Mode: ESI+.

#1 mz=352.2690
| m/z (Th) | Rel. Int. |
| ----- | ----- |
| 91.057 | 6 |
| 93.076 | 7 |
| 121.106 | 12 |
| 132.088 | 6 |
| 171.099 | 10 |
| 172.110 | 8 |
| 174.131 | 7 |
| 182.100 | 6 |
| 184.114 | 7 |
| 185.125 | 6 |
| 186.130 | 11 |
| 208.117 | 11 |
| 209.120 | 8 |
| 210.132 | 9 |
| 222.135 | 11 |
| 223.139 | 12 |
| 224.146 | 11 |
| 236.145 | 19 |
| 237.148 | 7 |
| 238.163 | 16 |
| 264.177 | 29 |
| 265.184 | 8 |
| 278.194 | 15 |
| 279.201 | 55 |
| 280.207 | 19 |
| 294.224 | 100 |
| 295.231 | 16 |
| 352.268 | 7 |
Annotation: Not annotated. Elutes at 9.5 min.

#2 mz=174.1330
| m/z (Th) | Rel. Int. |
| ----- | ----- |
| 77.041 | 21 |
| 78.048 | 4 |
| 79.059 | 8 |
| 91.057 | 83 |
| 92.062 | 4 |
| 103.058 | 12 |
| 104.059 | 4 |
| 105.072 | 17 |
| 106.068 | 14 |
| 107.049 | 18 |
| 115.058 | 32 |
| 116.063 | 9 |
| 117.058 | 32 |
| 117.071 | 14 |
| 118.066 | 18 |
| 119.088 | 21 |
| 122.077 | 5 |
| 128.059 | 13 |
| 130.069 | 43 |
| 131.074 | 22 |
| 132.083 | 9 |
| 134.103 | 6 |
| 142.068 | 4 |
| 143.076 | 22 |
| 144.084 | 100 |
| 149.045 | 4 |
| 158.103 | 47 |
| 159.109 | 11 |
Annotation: Unassigned. Elutes at 9.5 min.

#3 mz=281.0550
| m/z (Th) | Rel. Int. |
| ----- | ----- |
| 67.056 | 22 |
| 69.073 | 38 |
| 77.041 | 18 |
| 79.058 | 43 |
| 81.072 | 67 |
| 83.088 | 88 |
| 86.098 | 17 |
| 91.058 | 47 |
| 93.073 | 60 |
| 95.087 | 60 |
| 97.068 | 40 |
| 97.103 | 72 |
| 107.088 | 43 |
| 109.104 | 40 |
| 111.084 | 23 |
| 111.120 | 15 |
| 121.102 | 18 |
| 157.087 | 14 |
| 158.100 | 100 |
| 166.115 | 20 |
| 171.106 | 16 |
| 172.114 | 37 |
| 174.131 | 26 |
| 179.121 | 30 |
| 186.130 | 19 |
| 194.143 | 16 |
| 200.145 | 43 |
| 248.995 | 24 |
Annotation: Not annotated. Elutes at 9.4 min.

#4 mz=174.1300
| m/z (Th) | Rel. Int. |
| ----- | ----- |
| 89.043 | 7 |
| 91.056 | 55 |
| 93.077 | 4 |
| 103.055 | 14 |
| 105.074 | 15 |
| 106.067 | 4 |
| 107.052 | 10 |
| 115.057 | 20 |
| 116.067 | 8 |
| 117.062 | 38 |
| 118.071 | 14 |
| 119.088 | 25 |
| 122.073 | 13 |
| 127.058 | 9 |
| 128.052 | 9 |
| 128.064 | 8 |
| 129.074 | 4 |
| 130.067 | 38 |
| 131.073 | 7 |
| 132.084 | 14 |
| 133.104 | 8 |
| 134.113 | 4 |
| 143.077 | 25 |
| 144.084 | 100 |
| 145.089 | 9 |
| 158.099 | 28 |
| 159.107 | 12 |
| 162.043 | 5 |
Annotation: Tentative composition C12H16N+. A better scan would help confirm this. Some main peaks are unassigned, so the spectrum may be mixed. Elutes at 9.5 min.

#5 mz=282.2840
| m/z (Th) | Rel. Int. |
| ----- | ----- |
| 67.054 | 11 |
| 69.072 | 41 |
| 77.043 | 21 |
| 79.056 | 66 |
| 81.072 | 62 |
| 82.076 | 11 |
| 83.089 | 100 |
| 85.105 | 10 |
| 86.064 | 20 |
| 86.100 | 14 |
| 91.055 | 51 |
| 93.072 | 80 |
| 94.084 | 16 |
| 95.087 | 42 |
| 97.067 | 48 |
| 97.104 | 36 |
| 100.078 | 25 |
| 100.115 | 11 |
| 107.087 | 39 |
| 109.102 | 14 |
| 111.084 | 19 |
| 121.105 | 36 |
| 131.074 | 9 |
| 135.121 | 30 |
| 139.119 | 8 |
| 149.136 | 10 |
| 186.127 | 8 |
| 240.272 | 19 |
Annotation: Neutral losses: C2H2O to 240.272. Elutes at 9.5 min.

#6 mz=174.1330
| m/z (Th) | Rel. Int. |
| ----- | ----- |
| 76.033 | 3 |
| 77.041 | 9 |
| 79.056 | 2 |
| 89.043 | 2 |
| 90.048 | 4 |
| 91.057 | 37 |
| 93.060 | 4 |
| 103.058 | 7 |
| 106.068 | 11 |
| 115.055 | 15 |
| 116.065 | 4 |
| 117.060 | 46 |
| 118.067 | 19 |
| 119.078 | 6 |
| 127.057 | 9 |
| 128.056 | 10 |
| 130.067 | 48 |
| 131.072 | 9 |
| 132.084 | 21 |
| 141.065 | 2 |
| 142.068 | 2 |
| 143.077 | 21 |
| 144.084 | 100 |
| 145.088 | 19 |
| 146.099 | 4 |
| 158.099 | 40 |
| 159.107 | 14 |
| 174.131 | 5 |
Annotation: Neutral losses: C3H6 to 132.084. Elutes at 9.3 min.

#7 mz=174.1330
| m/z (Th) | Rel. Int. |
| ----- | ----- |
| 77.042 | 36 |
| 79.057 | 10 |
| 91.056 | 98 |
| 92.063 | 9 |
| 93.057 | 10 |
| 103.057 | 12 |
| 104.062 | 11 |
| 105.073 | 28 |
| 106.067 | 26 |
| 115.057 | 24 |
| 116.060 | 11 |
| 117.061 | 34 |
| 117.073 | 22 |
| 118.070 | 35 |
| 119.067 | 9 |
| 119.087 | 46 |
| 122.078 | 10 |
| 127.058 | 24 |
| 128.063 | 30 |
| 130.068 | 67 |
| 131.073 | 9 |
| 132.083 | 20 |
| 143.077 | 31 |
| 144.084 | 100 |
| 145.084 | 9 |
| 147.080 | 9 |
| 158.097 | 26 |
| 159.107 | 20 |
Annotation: Neutral losses: C4H8 to 118.070. Elutes at 9.5 min.

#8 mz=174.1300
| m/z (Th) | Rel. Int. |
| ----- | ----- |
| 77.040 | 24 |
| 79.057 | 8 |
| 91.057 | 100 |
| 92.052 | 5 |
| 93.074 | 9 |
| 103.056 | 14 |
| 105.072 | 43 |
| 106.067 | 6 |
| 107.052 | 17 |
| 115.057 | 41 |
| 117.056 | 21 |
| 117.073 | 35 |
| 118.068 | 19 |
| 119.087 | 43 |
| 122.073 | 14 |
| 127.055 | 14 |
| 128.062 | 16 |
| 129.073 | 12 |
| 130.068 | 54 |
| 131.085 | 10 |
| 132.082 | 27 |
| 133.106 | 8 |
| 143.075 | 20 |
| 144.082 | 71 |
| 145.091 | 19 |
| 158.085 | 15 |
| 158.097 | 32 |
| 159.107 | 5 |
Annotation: Tentative composition C12H16N+. Some main peaks are unassigned, so the spectrum may be mixed. Elutes at 9.5 min.

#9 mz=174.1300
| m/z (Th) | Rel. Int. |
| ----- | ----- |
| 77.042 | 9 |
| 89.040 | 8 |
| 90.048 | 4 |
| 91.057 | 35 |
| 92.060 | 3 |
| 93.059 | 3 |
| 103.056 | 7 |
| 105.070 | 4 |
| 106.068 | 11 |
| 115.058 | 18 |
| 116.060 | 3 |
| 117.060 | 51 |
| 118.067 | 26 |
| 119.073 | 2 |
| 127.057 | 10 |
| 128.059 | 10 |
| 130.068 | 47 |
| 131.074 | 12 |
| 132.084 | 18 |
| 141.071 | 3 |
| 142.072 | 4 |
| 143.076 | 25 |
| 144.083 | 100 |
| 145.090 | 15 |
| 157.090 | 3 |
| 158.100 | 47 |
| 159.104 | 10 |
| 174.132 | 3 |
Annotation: Tentative composition C12H16N+. A better scan would help confirm this. Some main peaks are unassigned, so the spectrum may be mixed. Elutes at 9.3 min.

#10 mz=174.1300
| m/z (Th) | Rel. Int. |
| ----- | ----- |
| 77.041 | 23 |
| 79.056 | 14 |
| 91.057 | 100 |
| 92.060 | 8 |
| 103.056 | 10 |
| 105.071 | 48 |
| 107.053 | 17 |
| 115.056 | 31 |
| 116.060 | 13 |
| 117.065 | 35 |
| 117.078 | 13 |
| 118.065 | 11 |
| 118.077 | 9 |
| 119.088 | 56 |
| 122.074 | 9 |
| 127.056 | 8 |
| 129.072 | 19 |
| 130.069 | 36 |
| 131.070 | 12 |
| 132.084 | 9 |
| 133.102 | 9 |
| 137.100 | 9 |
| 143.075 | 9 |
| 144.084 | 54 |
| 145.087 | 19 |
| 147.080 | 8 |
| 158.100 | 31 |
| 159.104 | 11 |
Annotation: Tentative composition C12H16N+. Some main peaks are unassigned, so the spectrum may be mixed. Elutes at 9.5 min.

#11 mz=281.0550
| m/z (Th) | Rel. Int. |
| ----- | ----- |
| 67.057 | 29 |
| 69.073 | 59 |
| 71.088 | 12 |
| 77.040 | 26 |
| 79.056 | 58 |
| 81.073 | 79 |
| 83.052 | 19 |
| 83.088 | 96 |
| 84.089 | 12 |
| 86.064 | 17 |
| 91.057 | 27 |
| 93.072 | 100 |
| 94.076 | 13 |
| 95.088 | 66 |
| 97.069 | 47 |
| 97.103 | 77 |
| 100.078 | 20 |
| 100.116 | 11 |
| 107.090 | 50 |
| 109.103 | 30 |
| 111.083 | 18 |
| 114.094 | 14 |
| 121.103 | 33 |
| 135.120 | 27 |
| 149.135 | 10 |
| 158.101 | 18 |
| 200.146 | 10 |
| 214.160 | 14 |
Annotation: No annotation. Elutes at 9.4 min.

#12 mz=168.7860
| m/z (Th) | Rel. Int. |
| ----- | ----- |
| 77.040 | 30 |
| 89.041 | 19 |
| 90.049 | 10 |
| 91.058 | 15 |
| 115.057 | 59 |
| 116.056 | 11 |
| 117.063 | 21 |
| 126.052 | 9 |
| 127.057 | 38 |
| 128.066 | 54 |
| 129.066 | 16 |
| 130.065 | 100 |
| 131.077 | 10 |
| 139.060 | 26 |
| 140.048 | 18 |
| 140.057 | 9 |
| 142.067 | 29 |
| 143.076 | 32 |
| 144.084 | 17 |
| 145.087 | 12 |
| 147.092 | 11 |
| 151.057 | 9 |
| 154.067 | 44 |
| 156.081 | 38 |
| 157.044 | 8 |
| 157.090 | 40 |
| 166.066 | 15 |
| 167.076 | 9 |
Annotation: No confident match or formula. Elutes at 9.3 min.

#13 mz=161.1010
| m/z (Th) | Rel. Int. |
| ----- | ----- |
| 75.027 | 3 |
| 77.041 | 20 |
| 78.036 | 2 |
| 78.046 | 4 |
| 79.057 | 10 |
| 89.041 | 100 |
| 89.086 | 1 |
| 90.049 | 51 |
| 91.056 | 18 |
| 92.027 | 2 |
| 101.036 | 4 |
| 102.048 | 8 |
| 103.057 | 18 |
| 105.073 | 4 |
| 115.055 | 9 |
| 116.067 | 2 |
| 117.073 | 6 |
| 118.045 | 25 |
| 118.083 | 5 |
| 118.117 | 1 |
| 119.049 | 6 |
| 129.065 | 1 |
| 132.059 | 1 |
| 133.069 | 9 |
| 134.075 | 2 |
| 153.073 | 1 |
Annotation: Tentative composition C8H17OS+. Elutes at 9.3 min.

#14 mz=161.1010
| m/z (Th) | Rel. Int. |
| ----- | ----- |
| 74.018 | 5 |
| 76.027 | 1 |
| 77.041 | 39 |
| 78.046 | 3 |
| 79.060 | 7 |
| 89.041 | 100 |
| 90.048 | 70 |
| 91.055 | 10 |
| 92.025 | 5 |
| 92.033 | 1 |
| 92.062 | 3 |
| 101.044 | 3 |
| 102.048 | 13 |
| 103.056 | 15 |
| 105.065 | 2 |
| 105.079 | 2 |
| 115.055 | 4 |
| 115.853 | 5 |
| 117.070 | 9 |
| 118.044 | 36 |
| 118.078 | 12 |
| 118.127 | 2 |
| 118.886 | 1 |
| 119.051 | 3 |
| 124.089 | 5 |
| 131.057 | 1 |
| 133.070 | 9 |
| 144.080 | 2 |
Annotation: Unassigned. Elutes at 9.4 min.

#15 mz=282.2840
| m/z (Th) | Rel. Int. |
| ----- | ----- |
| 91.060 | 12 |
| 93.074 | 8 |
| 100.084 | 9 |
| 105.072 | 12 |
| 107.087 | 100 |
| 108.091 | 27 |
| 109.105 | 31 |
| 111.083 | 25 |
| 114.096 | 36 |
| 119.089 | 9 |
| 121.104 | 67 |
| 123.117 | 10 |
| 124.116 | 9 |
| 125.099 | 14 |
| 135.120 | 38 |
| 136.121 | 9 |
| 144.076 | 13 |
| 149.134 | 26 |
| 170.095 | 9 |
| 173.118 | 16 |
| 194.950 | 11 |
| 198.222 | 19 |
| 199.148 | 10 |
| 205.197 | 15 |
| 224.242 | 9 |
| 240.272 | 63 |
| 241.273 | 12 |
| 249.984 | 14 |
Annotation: Neutral losses: C2H2O to 240.272. Elutes at 9.4 min.

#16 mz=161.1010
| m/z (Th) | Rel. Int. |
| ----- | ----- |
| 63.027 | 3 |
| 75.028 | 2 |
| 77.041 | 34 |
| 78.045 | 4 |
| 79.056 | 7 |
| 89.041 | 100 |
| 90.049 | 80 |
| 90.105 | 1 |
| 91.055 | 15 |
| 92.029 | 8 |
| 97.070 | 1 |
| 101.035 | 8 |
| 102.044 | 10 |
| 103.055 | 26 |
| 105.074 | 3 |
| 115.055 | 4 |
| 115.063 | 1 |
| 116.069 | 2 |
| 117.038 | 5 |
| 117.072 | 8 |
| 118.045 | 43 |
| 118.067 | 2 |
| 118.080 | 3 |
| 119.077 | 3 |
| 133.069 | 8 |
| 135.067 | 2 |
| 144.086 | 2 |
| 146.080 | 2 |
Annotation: Not annotated. Elutes at 9.4 min.

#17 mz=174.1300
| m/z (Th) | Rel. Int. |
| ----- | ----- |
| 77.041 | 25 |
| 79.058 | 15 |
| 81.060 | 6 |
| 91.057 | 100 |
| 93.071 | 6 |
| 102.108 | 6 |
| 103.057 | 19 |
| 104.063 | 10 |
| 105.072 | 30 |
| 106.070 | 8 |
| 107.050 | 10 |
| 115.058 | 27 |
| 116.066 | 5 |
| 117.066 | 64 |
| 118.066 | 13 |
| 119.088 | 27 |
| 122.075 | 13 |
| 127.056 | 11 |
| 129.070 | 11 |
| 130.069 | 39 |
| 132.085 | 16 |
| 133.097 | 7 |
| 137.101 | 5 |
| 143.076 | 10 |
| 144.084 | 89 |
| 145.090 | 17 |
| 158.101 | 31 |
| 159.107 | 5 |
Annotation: Tentative composition C12H16N+. A better scan would help confirm this. Some main peaks are unassigned, so the spectrum may be mixed. Elutes at 9.5 min.

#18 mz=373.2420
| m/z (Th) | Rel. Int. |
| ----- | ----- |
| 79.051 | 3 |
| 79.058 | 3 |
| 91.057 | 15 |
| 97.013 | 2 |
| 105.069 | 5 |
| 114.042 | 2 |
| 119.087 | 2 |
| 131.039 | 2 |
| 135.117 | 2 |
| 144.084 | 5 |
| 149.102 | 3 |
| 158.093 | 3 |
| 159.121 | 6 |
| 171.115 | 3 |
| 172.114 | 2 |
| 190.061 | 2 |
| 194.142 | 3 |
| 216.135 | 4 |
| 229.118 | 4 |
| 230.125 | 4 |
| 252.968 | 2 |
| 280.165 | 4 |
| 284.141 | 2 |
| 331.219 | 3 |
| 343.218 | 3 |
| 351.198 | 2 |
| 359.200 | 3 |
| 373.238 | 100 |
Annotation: Fragments with one fitting formula: 172.114 C12H14N+, 158.093 C6H12N3O2+, 119.087 C9H11+. Elutes at 9.6 min.

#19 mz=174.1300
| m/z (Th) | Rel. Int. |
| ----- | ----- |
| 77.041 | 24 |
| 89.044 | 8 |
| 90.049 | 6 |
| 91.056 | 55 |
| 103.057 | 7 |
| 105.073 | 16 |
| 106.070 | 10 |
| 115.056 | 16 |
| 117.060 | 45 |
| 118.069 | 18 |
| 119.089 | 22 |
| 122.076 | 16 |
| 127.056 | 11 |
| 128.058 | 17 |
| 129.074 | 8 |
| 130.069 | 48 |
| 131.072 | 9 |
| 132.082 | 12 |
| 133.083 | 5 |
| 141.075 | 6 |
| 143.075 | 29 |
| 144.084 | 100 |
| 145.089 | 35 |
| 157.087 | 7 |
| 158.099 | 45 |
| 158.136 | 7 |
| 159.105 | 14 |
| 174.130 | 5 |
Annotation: Tentative composition C12H16N+. A better scan would help confirm this. Some main peaks are unassigned, so the spectrum may be mixed. Elutes at 9.5 min.

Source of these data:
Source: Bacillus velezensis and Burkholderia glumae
MS platform: Xevo G2 Q-Tof
Preparation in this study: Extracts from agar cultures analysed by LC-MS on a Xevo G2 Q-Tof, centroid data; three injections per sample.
Treatment: co-culture with B. glumae
Setting: co-culture zone, pathogen side
Title: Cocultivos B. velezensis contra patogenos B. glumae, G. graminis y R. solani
